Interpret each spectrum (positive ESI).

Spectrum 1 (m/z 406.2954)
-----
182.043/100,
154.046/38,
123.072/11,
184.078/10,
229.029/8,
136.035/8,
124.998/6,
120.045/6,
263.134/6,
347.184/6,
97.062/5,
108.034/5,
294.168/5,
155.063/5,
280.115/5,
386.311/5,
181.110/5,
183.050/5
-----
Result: Best ion formula, uncertain: C24H40NO4+. Confidence 0.70. Retention time: 9.7 min.
Ranked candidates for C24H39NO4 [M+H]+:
  dioctyl 4-aminobenzene-1,2-dicarboxylate, CCCCCCCCOC(=O)c1ccc(N)cc1C(=O)OCCCCCCCC 0.13
  other 0.87
Peak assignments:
  m/z 120.045 C7H6NO+
  m/z 182.043 C8H8NO4+
  m/z 294.168 C16H24NO4+

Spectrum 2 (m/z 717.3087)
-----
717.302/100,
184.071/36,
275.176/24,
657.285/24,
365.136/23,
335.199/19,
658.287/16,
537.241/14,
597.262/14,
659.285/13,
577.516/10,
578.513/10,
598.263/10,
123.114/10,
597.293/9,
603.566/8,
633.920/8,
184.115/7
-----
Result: Mass differences fit C2H4O2 to 657.285, C6H12O6 to 537.241. Retention time: 6.9 min.

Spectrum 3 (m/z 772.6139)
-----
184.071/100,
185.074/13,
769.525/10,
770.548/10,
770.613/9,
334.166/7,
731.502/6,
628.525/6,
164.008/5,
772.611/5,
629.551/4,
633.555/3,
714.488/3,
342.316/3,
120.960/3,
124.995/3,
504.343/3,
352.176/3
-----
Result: Best ion formula, uncertain: C44H87NO7P+. A better scan would help confirm this. Confidence 0.56. Retention time: 10.3 min.

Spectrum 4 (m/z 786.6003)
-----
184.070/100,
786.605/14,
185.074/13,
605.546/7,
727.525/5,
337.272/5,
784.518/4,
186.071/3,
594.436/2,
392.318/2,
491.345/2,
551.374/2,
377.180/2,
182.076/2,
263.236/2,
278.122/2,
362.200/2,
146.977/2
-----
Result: Best ion formula, uncertain: C44H85NO8P+. Retention time: 10.5 min.

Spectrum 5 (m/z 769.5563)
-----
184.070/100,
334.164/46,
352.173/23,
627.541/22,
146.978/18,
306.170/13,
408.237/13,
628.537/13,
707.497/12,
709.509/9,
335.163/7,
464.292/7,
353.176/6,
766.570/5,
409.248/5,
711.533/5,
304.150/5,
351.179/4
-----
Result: Best ion formula, uncertain: C43H79NO8P+. The selected precursor is its M+1 isotope peak. Retention time: 10.1 min.

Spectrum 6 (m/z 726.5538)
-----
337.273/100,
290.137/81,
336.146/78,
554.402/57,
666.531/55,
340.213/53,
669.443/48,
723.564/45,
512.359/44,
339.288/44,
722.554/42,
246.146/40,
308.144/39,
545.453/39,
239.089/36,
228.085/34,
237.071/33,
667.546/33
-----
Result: Mass differences fit C2H4O2 to 666.531. Retention time: 11.0 min.

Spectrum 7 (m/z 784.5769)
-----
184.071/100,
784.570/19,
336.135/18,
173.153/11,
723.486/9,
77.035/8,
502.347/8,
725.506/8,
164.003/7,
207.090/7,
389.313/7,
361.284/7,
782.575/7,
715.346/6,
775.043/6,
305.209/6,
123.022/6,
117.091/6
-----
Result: A weak lead: PC 36:3, C44H82NO8P, [M+H]+. Confidence 0.58. Retention time: 12.8 min.
Peak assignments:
  m/z 117.091 C6H13O2+
  m/z 173.153 C10H21O2+
  m/z 305.209 C19H29O3+
  m/z 361.284 C20H42O3P+
  m/z 502.347 C23H53NO8P+
  m/z 725.506 C41H74O8P+ (C3H9N lost)

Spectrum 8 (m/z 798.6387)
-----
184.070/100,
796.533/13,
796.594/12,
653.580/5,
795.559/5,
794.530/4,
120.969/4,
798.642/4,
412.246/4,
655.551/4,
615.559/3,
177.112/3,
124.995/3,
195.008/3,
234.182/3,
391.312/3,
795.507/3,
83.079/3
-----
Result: Best ion formula, uncertain: C46H89NO7P+. Retention time: 10.4 min.

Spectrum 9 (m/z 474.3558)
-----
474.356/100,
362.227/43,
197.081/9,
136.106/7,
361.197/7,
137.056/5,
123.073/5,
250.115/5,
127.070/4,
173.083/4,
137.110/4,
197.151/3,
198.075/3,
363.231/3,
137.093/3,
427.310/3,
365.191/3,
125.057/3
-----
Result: Best ion formula, uncertain: C29H48NO4+. Retention time: 9.7 min.

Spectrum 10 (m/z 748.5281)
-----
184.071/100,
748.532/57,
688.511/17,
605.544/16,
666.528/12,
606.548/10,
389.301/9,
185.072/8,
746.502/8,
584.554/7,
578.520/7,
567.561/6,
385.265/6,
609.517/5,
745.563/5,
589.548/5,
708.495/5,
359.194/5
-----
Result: Best ion formula, uncertain: C43H75NO7P+. Retention time: 11.6 min.

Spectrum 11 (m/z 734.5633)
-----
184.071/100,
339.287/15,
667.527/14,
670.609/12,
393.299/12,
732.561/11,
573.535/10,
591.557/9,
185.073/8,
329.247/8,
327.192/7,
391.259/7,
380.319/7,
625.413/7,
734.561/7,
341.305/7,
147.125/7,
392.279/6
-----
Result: A weak lead: PC 32:0, C40H80NO8P, [M+H]+. Confidence 0.60. Retention time: 12.7 min.
Peak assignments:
  m/z 329.247 C22H33O2+
  m/z 339.287 C21H39O3+
  m/z 341.305 C21H41O3+
  m/z 392.279 C23H38NO4+
  m/z 393.299 C24H41O4+
  m/z 573.535 C35H74O3P+
  m/z 667.527 C36H76O8P+ (C4H5N lost)
  m/z 734.561 C40H81NO8P+ precursor

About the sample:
Species: Homo sapiens
Instrument: maXis
Study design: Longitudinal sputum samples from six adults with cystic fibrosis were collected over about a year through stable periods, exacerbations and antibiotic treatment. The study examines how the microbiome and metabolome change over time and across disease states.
Sample: method: Bruker maXis Impact II, C18 reversed-phase LC-MS/MS; clinical group: cystic fibrosis; material: sputum; extract: ethyl acetate and methanol
Project: Longitudinal CF Sputum Samples
Repository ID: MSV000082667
